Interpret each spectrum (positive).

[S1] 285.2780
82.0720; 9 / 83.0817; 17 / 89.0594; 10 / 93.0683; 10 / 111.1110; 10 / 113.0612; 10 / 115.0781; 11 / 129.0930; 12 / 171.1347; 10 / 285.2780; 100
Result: The ion is C18H37O2+. Eluted at 8.2 min.

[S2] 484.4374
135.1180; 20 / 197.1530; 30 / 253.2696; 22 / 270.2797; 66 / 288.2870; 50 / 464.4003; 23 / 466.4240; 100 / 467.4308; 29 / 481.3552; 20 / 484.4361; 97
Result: Best ion formula, uncertain: C29H58NO4+. This scan alone may not settle the call. Eluted at 8.0 min.

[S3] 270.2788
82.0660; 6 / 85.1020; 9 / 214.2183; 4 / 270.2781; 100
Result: Likely formula C17H35NO ([M+H]+, ion C17H36NO+). Eluted at 8.0 min.
Peaks: m/z 270.2781 C17H36NO+ (precursor); m/z 85.1020 C6H13+; m/z 82.0660 C5H8N+
Chance of each structure for C17H35NO [M+H]+: Capsi-amide, CC(=O)NCCCCCCCCCCCCC(C)C: 0.26; CC(C)(C)CCN1CCC(CCOC(C)(C)C)CC1: 0.04; none of these: 0.70

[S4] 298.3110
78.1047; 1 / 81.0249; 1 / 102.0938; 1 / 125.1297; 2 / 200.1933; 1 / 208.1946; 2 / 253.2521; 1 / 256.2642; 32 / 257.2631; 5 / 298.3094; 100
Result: Likely formula C19H39NO ([M+H]+, ion C19H40NO+). This scan alone may not settle the call. Eluted at 7.9 min.
Peaks: m/z 298.3094 C19H40NO+ (precursor); m/z 256.2642 C16H34NO+ (loss of C3H6); m/z 253.2521 C17H33O+ (loss of C2H7N)

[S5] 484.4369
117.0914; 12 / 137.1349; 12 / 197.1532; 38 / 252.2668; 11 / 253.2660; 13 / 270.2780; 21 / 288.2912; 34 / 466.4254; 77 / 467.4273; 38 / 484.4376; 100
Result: The ion is C29H58NO4+. This scan alone may not settle the call. Eluted at 8.0 min.

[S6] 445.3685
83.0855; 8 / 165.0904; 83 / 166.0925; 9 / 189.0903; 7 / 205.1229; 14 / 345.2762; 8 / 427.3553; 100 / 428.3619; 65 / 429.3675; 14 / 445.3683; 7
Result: Likely formula C29H48O3 ([M+H]+, ion C29H49O3+). Class: Prenol lipids. Eluted at 8.1 min.
Peaks: m/z 445.3683 C29H49O3+ (precursor); m/z 427.3553 C29H47O2+ (loss of H2O); m/z 205.1229 C13H17O2+; m/z 189.0903 C12H13O2+; m/z 165.0904 C10H13O2+; m/z 83.0855 C6H11+
Chance of each structure for C29H48O3 [M+H]+: Cc1c(C)c2c(c(C)c1O)CC(=O)C(C)(CCCC(C)CCCC(C)CCCC(C)C)O2: 0.04; Cc1c(C)c2c(c(C)c1O)CCC(C)(CCCC(C)CCCC(C)CCCC(C)C=O)O2 (in silico): 0.03; Cc1c(C)c2c(c(C)c1O)CCC(C)(CCCC(C)CCCC(C)CCCC1(C)CO1)O2 (in silico): 0.03; none of these: 0.90

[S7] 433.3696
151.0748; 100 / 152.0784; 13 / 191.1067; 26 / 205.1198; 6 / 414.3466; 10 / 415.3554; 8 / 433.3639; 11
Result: Candidate ion formulas, none certain: C25H53O3S+, score 0.10. Eluted at 7.9 min.

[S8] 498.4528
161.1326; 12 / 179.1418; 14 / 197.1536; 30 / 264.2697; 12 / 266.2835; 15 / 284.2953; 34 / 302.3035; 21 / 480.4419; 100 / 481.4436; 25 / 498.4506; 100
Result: Best ion formula, uncertain: C30H60NO4+. Class: Sphingolipids. Eluted at 8.3 min.
Peaks: m/z 498.4506 C30H60NO4+ (precursor); m/z 480.4419 C30H58NO3+ (loss of H2O); m/z 284.2953 C18H38NO+; m/z 266.2835 C18H36N+; m/z 197.1536 C12H21O2+; m/z 179.1418 C12H19O+; m/z 161.1326 C12H17+

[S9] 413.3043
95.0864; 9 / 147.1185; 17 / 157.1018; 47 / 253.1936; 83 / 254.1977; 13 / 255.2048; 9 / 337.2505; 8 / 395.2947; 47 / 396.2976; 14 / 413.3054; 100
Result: Likely formula C27H40O3 ([M+H]+, ion C27H41O3+). Class: Steroids and steroid derivatives. Eluted at 8.1 min.
Peaks: m/z 413.3054 C27H41O3+ (precursor); m/z 395.2947 C27H39O2+ (loss of H2O); m/z 253.1936 C19H25+; m/z 157.1018 C12H13+; m/z 95.0864 C7H11+
Chance of each structure: C=C1CCC2(OC1)OC1CC3C4CC=C5CCCC(O)C5(C)C4CCC3(C)C1C2C as [M+H]+: 0.14; Nuatigenin, CC1C2C(CC3C4CC=C5CC(O)CCC5(C)C4CCC32C)OC12CCC(C)(CO)O2 as [M+H-H2O]+: 0.14; CC(C)=CC1C2OCC34CCC5C(CC=C6CC(O)CCC65C)C3CC(O2)C4C1C as [M+H]+: 0.09; CC1C2C(CC3C4CC=C5CC(O)CCC5(C)C4CCC32C)OC12CC(C)(CO)CO2 as [M+H-H2O]+: 0.08; none of these: 0.55

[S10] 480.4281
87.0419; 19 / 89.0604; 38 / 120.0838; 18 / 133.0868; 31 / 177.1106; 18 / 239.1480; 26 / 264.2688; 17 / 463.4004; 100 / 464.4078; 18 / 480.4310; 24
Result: Precursor loses NH3 to 463.4004. Eluted at 7.9 min.

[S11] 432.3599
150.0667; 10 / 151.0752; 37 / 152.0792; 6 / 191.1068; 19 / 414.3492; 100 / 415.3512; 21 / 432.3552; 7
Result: Best ion formula, uncertain: C26H46N3O2+. This scan alone may not settle the call. Eluted at 7.8 min.
Peaks: m/z 432.3552 C26H46N3O2+ (precursor); m/z 414.3492 C26H44N3O+ (loss of H2O); m/z 191.1068 C12H15O2+; m/z 151.0752 C9H11O2+; m/z 150.0667 C7H8N3O+

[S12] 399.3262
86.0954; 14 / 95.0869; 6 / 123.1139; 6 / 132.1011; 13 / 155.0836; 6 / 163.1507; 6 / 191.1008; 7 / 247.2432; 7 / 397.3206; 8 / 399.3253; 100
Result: Not annotated. Eluted at 8.1 min.

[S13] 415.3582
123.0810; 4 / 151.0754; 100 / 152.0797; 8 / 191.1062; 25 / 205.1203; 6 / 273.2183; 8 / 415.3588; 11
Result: The ion is C28H47O2+. This scan alone may not settle the call. Eluted at 7.8 min.
Peaks: m/z 415.3588 C28H47O2+ (precursor); m/z 191.1062 C12H15O2+; m/z 151.0754 C9H11O2+; m/z 123.0810 C8H11O+
Chance of each structure for C28H46O2 [M+H]+: CC(=CCCC1(C)CCc2cc(O)c(C)c(C)c2O1)CCCC(C)CCCC(C)C: 0.08; dehydro-gamma-tocopherol, Cc1c(O)cc2c(c1C)OC(C)(CCCC(C)CCCC(C)CCCC(C)C)C=C2: 0.07; CC(=CCCC(C)CCCC1(C)CCc2cc(O)c(C)c(C)c2O1)CCCC(C)C: 0.07; CC(C)=CCCC(C)CCCC(C)CCCC1(C)CCc2cc(O)c(C)c(C)c2O1: 0.07; CC(=CCCC(C)CCCC1(C)CCc2c(C)c(O)cc(C)c2O1)CCCC(C)C: 0.05; none of these: 0.66

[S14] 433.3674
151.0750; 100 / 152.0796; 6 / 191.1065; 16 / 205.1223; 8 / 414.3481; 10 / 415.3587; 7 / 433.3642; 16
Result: Best ion formula, uncertain: C28H49O3+. This scan alone may not settle the call. Eluted at 7.9 min.
Peaks: m/z 414.3481 C28H46O2+•; m/z 205.1223 C13H17O2+; m/z 191.1065 C12H15O2+; m/z 151.0750 C9H11O2+

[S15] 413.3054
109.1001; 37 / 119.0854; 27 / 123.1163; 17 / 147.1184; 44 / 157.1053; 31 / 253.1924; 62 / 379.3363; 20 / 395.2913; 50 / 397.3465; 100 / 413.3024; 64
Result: The ion is C27H41O3+. This scan alone may not settle the call. Some main peaks are unassigned, so the spectrum may be mixed. Eluted at 8.1 min.

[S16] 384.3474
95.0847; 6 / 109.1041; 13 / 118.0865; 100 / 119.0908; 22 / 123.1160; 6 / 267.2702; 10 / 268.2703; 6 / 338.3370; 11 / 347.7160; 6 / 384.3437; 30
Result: Tentatively N-Stearoyl valine, CCCCCCCCCCCCCCCCCC(=O)NC(C(=O)O)C(C)C or a related isomer (C23H45NO3, [M+H]+). Class: Carboxylic acids and derivatives. Eluted at 7.9 min.
Peaks: m/z 384.3437 C23H46NO3+ (precursor); m/z 123.1160 C9H15+; m/z 118.0865 C5H12NO2+; m/z 95.0847 C7H11+
Chance of each structure for C23H45NO3 [M+H]+: N-Stearoyl valine, CCCCCCCCCCCCCCCCCC(=O)NC(C(=O)O)C(C)C: 0.14; 2-(octadecanoylamino)pentanoic acid, CCCCCCCCCCCCCCCCCC(=O)NC(CCC)C(=O)O: 0.06; none of these: 0.80

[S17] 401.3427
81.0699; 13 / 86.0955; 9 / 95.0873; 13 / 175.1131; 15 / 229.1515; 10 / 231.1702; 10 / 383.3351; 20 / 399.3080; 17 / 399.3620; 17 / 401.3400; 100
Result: Fragments with one fitting formula: 81.0699 C6H9+. Eluted at 8.1 min.

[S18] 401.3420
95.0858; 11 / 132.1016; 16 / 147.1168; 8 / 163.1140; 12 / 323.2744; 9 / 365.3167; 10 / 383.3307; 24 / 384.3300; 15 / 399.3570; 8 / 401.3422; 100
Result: Precursor loses H2O to 383.3307. Fragments with one fitting formula: 147.1168 C11H15+, 132.1016 C6H14NO2+, 95.0858 C7H11+. Eluted at 8.1 min.

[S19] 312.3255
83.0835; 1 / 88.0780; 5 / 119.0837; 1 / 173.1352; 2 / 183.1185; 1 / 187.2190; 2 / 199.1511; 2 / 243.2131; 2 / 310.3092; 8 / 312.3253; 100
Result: Best ion formula, uncertain: C20H42NO+. Eluted at 8.0 min.

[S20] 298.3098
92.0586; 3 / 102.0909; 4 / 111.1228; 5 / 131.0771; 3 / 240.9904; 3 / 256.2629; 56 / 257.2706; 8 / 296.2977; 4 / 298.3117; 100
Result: Likely formula C19H39NO ([M+H]+, ion C19H40NO+). Class: Fatty Acyls. This scan alone may not settle the call. Eluted at 7.9 min.
Peaks: m/z 298.3117 C19H40NO+ (precursor); m/z 256.2629 C16H34NO+ (loss of C3H6); m/z 102.0909 C5H12NO+
Chance of each structure for C19H39NO [M+H]+: Hexadecanoic acid propylamide, CCCCCCCCCCCCCCCC(=O)NCCC: 0.20; N,N-dimethylheptadecanamide, CCCCCCCCCCCCCCCCC(=O)N(C)C: 0.10; none of these: 0.70

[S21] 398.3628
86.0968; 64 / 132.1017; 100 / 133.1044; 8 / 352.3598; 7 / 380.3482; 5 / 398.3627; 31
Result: Likely formula C24H47NO3 ([M+H]+, ion C24H48NO3+). This scan alone may not settle the call. Eluted at 8.0 min.
Peaks: m/z 398.3627 C24H48NO3+ (precursor); m/z 132.1017 C6H14NO2+; m/z 86.0968 C5H12N+
Chance of each structure for C24H47NO3 [M+H]+: 4-methyl-2-(octadecanoylamino)pentanoic acid, CCCCCCCCCCCCCCCCCC(=O)NC(CC(C)C)C(=O)O: 0.28; 2-(octadecanoylamino)hexanoic acid, CCCCCCCCCCCCCCCCCC(=O)NC(CCCC)C(=O)O: 0.16; none of these: 0.56

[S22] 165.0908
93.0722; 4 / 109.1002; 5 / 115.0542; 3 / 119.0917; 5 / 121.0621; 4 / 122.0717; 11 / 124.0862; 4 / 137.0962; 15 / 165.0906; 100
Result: Likely formula C10H12O2 ([M+H]+, ion C10H13O2+). This scan alone may not settle the call. Eluted at 8.1 min.
Peaks: m/z 165.0906 C10H13O2+ (precursor); m/z 137.0962 C9H13O+ (loss of CO); m/z 122.0717 C8H10O+•; m/z 115.0542 C9H7+ (loss of CH6O2); m/z 109.1002 C8H13+ (loss of C2O2)

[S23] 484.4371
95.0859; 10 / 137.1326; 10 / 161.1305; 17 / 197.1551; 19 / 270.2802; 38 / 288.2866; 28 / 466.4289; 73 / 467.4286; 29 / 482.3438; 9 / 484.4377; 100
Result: The ion is C29H58NO4+. This scan alone may not settle the call. Eluted at 8.0 min.

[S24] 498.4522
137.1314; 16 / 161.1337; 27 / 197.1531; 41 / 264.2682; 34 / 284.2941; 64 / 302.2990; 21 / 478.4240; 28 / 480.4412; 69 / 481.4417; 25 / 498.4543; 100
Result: Precursor loses H2O to 480.4412. Candidate ion formulas, none certain: C30H60NO4+, score 0.90. The first would be C30H59NO4 as [M+H]+. Under C30H60NO4+: main product ions: 480.4412 C30H58NO3+, 284.2941 C18H38NO+, 264.2682 C18H34N+, 197.1531 C12H21O2+, 137.1314 C10H17+. Eluted at 8.2 min.

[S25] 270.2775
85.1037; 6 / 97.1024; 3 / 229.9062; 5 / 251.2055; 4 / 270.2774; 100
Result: Best ion formula, uncertain: C17H36NO+. This scan alone may not settle the call. Eluted at 8.0 min.

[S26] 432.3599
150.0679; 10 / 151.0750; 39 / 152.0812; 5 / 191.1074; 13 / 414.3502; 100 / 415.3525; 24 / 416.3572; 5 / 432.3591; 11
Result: Best ion formula, uncertain: C26H46N3O2+. This scan alone may not settle the call. Eluted at 7.8 min.

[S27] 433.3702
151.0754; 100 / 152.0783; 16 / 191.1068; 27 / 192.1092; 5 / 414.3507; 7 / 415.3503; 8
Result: Fragments with one fitting formula: 151.0754 C9H11O2+. Candidate ion formulas, none certain: C25H53O3S+, score 0.10. Eluted at 7.9 min.

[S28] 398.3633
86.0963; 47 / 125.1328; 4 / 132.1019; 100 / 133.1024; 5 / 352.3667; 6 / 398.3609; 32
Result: Likely formula C24H47NO3 ([M+H]+, ion C24H48NO3+). This scan alone may not settle the call. Eluted at 8.1 min.
Peaks: m/z 398.3609 C24H48NO3+ (precursor); m/z 132.1019 C6H14NO2+; m/z 125.1328 C9H17+; m/z 86.0963 C5H12N+
Chance of each structure for C24H47NO3 [M+H]+: 4-methyl-2-(octadecanoylamino)pentanoic acid, CCCCCCCCCCCCCCCCCC(=O)NC(CC(C)C)C(=O)O: 0.28; 2-(octadecanoylamino)hexanoic acid, CCCCCCCCCCCCCCCCCC(=O)NC(CCCC)C(=O)O: 0.16; none of these: 0.56

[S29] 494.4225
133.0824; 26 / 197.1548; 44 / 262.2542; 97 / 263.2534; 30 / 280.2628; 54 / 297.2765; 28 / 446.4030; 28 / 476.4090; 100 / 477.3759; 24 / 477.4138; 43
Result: No annotation. Eluted at 7.9 min.

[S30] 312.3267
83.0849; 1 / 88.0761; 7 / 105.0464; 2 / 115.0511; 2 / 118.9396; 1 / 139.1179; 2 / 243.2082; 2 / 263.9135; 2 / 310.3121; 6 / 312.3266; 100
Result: The ion is C20H42NO+. This scan alone may not settle the call. Eluted at 8.0 min.

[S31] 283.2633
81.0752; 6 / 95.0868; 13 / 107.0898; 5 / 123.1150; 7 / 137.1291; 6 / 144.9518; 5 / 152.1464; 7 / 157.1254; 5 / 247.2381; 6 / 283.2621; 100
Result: The ion is C18H35O2+. This scan alone may not settle the call. Eluted at 8.0 min.

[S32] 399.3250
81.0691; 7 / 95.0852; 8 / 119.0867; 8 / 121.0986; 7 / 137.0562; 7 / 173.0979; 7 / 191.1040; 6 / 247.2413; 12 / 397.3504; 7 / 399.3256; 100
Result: The ion is C27H43O2+. Eluted at 8.2 min.

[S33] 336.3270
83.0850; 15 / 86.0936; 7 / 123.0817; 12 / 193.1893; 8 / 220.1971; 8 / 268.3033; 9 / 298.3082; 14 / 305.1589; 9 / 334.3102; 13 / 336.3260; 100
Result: Best ion formula, uncertain: C22H42NO+. This scan alone may not settle the call. Eluted at 7.9 min.

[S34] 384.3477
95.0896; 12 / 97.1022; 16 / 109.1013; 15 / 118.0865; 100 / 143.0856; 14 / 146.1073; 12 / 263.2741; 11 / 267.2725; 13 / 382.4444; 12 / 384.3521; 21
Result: Likely formula C23H45NO3 ([M+H]+, ion C23H46NO3+). Class: Carboxylic acids and derivatives. Eluted at 7.9 min.
Peaks: m/z 263.2741 C19H35+; m/z 143.0856 C11H11+; m/z 118.0865 C5H12NO2+; m/z 109.1013 C8H13+
Chance of each structure for C23H45NO3 [M+H]+: N-Stearoyl valine, CCCCCCCCCCCCCCCCCC(=O)NC(C(=O)O)C(C)C: 0.12; 2-(octadecanoylamino)pentanoic acid, CCCCCCCCCCCCCCCCCC(=O)NC(CCC)C(=O)O: 0.08; none of these: 0.80

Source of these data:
Source: Homo sapiens
MS platform: maXis impact HD
Study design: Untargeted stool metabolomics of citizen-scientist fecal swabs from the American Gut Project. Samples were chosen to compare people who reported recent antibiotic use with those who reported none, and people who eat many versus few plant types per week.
Material: stool (fecal swab)
Extract: 90% ethanol-water
Method: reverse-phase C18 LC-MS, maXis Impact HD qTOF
Dataset: American Gut Phase 1 - Metabolomics
Tags: human, stool, fecal, metabolome
